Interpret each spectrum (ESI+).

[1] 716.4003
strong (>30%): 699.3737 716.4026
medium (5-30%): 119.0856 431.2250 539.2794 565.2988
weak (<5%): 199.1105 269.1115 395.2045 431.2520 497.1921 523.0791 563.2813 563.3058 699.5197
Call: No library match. Formula candidates: C45H54N3O5+ 0.11. Mass differences fit NH3 to 699.3737. By mass alone: 119.0856 C9H11+. RT = 254 s

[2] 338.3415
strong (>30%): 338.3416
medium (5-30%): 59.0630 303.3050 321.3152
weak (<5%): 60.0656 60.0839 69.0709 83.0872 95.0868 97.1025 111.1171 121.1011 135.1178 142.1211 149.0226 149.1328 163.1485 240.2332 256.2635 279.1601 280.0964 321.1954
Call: Composition C22H44NO+; not identified further. RT = 259 s

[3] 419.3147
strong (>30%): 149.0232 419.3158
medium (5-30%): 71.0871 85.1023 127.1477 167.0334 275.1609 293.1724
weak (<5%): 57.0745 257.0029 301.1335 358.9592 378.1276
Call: [M+H]+ of C26H42O4; probably Diisononyl phthalate, CC(C)CCCCCCOC(=O)c1ccccc1C(=O)OCCCCCCC(C)C or a near isomer. Class: Benzene and substituted derivatives. Confidence 0.76. RT = 264 s.
Peaks:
  71.0871 C5H11+
  85.1023 C6H13+
  127.1477 C9H19+
  149.0232 C8H5O3+
  167.0334 C8H7O4+
  275.1609 C17H23O3+ (loss of C9H20O)
  293.1724 C17H25O4+ (loss of C9H18)
  419.3158 precursor
Chance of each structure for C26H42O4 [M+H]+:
  Diisononyl phthalate, CC(C)CCCCCCOC(=O)c1ccccc1C(=O)OCCCCCCC(C)C (76%)
  Bis(3,5,5-trimethylhexyl) phthalate, CC(CCOC(=O)c1ccccc1C(=O)OCCC(C)CC(C)(C)C)CC(C)(C)C (8%)
  none of these (16%)

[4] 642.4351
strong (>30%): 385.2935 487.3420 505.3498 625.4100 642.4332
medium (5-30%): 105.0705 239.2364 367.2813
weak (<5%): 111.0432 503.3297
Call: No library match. Formula candidates: C38H60NO7+ 0.62; C33H60N3O9+ 0.19. Under C38H60NO7+: fragment formulas: 625.4100 C38H57O7+, 505.3498 C30H49O6+, 487.3420 C30H47O5+, 385.2935 C22H41O5+, 367.2813 C22H39O4+, 239.2364 C16H31O+, 105.0705 C8H9+. Mass differences fit NH3 to 625.4100. RT = 280 s

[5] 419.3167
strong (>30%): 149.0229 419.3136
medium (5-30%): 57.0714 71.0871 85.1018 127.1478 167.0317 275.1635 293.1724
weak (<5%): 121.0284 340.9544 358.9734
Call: [M+H]+ of C26H42O4; probably Diisononyl phthalate, CC(C)CCCCCCOC(=O)c1ccccc1C(=O)OCCCCCCC(C)C or a near isomer. Class: Benzene and substituted derivatives. Confidence 0.76. RT = 290 s.
Peaks:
  57.0714 C4H9+
  71.0871 C5H11+
  85.1018 C6H13+
  127.1478 C9H19+
  149.0229 C8H5O3+
  275.1635 C17H23O3+ (loss of C9H20O)
  293.1724 C17H25O4+ (loss of C9H18)
  419.3136 precursor
Chance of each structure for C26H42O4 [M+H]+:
  Diisononyl phthalate, CC(C)CCCCCCOC(=O)c1ccccc1C(=O)OCCCCCCC(C)C (76%)
  Bis(3,5,5-trimethylhexyl) phthalate, CC(CCOC(=O)c1ccccc1C(=O)OCCC(C)CC(C)(C)C)CC(C)(C)C (8%)
  none of these (16%)

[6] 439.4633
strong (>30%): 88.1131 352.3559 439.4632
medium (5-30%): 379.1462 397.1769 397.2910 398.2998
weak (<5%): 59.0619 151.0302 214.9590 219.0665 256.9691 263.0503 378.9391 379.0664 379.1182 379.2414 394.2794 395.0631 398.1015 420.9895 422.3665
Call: Composition C28H59N2O+; not identified further. A better scan would help confirm this. Confidence 0.93. RT = 313 s.
Peaks:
  88.1131 C5H14N+
  352.3559 C23H46NO+ (loss of C5H13N)
  439.4632 precursor

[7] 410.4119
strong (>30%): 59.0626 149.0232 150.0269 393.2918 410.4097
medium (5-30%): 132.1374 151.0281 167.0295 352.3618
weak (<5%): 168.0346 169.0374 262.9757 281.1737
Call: Composition C25H52N3O+; not identified further. A better scan would help confirm this. Some main peaks are unassigned, so the spectrum may be mixed. RT = 317 s

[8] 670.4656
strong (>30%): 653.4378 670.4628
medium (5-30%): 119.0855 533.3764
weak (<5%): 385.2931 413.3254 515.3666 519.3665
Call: Ion C40H64NO7+, likely [M+NH4]+ of C40H60O7; structure open. Confidence 0.79. RT = 325 s.
Peaks:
  119.0855 C9H11+
  519.3665 C31H51O6+ (loss of C9H13NO)
  653.4378 C40H61O7+ (loss of NH3)
  670.4628 precursor
Chance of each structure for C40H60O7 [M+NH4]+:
  CCCCCCCCCCCCCCCCCC(=O)OCC(O)C1OC(c2ccc(C)cc2)OC2COC(c3ccc(C)cc3)OC21 (30%)
  CCCCCCCCCCCCCCCCCC(=O)OCC(O)C1OC(c2ccc(C)c(C)c2)OC2COC(c3ccccc3)OC21 (in silico) (3%)
  CCCCCCCCCCCCCCCC(=O)OCC(O)C1OC(c2ccc(CC)cc2)OC2COC(c3ccc(CC)cc3)OC21 (in silico) (3%)
  none of these (64%)

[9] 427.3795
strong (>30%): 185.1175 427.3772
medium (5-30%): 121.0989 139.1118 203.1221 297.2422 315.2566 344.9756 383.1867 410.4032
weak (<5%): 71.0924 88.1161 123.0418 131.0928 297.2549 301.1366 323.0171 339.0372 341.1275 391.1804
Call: Ion C26H51O4+, likely [M+H]+ of C26H50O4; structure open. Class: Fatty Acyls. A better scan would help confirm this. Confidence 0.87. RT = 339 s.
Peaks:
  139.1118 C9H15O+
  185.1175 C10H17O3+
  297.2422 C18H33O3+ (loss of C8H18O)
  427.3772 precursor

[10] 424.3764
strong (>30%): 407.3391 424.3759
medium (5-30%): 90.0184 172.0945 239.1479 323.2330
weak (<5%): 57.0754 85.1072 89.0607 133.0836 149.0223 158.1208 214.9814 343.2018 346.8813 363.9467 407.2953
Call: Best ion formula, uncertain: C26H50NO3+. A better scan would help confirm this. RT = 350 s

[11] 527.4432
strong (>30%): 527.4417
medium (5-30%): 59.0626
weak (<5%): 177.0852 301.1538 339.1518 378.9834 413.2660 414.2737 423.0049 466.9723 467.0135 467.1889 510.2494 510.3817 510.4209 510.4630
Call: Best ion formula, uncertain: C30H59N2O5+. This ion alone may not settle the call. RT = 351 s

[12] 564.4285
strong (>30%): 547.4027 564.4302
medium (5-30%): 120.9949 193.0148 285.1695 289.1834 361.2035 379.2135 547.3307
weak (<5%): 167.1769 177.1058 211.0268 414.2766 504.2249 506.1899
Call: [M+NH4]+ of C30H58O6S; a weak lead is Propanoic acid, 3,3'-sulfonylbis-, didodecyl ester, CCCCCCCCCCCCOC(=O)CCS(=O)(=O)CCC(=O)OCCCCCCCCCCCC or something close to it. Confidence 0.60. RT = 352 s.
Peaks:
  120.9949 C3H5O3S+
  289.1834 C15H29O3S+
  379.2135 C18H35O6S+ (loss of C12H27N)
  547.4027 C30H59O6S+ (loss of NH3)
  564.4302 precursor
Chance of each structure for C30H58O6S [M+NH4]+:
  Propanoic acid, 3,3'-sulfonylbis-, didodecyl ester, CCCCCCCCCCCCOC(=O)CCS(=O)(=O)CCC(=O)OCCCCCCCCCCCC (60%)
  none of these (40%)

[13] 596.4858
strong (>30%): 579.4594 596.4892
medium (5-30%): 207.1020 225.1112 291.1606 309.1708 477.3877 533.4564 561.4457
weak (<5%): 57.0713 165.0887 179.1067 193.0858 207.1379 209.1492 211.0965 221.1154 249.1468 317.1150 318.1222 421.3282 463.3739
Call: Best ion formula, uncertain: C35H66NO6+. Confidence 0.66. RT = 387 s.
Peaks:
  57.0713 C4H9+
  179.1067 C11H15O2+
  193.0858 C11H13O3+
  207.1020 C12H15O3+
  211.0965 C11H15O4+
  221.1154 C13H17O3+
  225.1112 C12H17O4+
  291.1606 C17H23O4+
  309.1708 C17H25O5+
  421.3282 C26H45O4+ (loss of C9H21NO2)
  463.3739 C29H51O4+ (loss of C6H15NO2)
  533.4564 C34H61O4+ (loss of CH5NO2)
  561.4457 C35H61O5+ (loss of H2O + NH3)
  579.4594 C35H63O6+ (loss of NH3)
  596.4892 precursor

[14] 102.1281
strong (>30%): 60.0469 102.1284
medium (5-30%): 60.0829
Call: Best ion formula, uncertain: C6H16N+. RT = 399 s

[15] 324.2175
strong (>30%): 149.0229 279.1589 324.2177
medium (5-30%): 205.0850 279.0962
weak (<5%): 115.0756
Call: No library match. Formula candidates: C18H30NO4+ 0.18. Mass differences fit C2H7N to 279.1589. RT = 400 s

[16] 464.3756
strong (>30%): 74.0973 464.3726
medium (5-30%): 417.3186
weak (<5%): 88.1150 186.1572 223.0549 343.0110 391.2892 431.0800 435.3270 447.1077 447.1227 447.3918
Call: Best ion formula, uncertain: C28H50NO4+. Class: Steroids and steroid derivatives. Confidence 0.76. RT = 403 s.
Peaks:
  74.0973 C4H12N+
  464.3726 precursor

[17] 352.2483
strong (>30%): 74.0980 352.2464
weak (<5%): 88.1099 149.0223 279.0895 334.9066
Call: Composition C20H34NO4+; not identified further. A better scan would help confirm this. Confidence 0.93. RT = 404 s.
Peaks:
  74.0980 C4H12N+
  352.2464 precursor

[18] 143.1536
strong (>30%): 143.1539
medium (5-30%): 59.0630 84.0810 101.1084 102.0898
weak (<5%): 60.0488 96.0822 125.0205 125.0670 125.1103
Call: Ion C8H19N2+, likely [M+H]+ of C8H18N2; structure open. RT = 407 s

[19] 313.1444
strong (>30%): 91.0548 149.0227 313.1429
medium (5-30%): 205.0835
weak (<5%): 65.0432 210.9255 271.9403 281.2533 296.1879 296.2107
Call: [M+H]+ of C19H20O4; probably Benzyl butyl phthalate, CCCCOC(=O)c1ccccc1C(=O)OCc1ccccc1 or a near isomer. Class: Benzene and substituted derivatives. Confidence 0.72. RT = 409 s.
Peaks:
  91.0548 C7H7+
  149.0227 C8H5O3+ (loss of C11H16O)
  205.0835 C12H13O3+ (loss of C7H8O)
  313.1429 precursor
Chance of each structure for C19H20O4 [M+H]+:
  Benzyl butyl phthalate, CCCCOC(=O)c1ccccc1C(=O)OCc1ccccc1 (72%)
  none of these (28%)

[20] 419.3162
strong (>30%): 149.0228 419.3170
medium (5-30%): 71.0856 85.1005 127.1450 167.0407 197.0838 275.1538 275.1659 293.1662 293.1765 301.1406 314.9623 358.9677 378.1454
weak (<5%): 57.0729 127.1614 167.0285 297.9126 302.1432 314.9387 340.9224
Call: Ion C26H43O4+, likely [M+H]+ of C26H42O4; structure open. Class: Benzene and substituted derivatives. Confidence 0.75. RT = 411 s.
Peaks:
  71.0856 C5H11+
  85.1005 C6H13+
  149.0228 C8H5O3+
  275.1659 C17H23O3+ (loss of C9H20O)
  293.1765 C17H25O4+ (loss of C9H18)
  419.3170 precursor
Chance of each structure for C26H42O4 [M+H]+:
  Diisononyl phthalate, CC(C)CCCCCCOC(=O)c1ccccc1C(=O)OCCCCCCC(C)C (11%)
  bis(3,4,4-trimethylhexyl) benzene-1,2-dicarboxylate, CCC(C)(C)C(C)CCOC(=O)c1ccccc1C(=O)OCCC(C)C(C)(C)CC (8%)
  bis(4,5-dimethylheptyl) benzene-1,2-dicarboxylate, CCC(C)C(C)CCCOC(=O)c1ccccc1C(=O)OCCCC(C)C(C)CC (6%)
  bis(5-ethylheptyl) benzene-1,2-dicarboxylate, CCC(CC)CCCCOC(=O)c1ccccc1C(=O)OCCCCC(CC)CC (5%)
  CCCCC(C)CCCOC(=O)c1ccccc1C(=O)OCCCCCCC(C)C (5%)
  none of these (65%)

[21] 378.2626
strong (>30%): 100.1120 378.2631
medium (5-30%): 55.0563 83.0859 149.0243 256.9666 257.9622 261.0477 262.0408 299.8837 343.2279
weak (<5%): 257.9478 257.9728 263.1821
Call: Ion C22H36NO4+, likely [M+H]+ of C22H35NO4; structure open. A better scan would help confirm this. Confidence 0.78. RT = 414 s.
Peaks:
  83.0859 C6H11+
  100.1120 C6H14N+
  149.0243 C8H5O3+
  343.2279 C22H31O3+ (loss of H2O + NH3)
  378.2631 precursor
Chance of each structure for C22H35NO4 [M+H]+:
  CCCCCCCCOC(=O)c1ccccc1C(=O)OCCN(CC)CC (12%)
  none of these (88%)

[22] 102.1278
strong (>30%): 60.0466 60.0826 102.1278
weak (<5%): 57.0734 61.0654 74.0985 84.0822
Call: Best ion formula, uncertain: C6H16N+. RT = 422 s

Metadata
Organism or sample type: Mus musculus
Study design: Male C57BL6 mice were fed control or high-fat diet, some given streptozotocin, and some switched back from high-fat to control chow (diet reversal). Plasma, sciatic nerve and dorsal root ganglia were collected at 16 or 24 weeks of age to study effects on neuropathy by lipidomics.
This injection: run type: standard; strain: C57BL/6; material: lipid standards
Data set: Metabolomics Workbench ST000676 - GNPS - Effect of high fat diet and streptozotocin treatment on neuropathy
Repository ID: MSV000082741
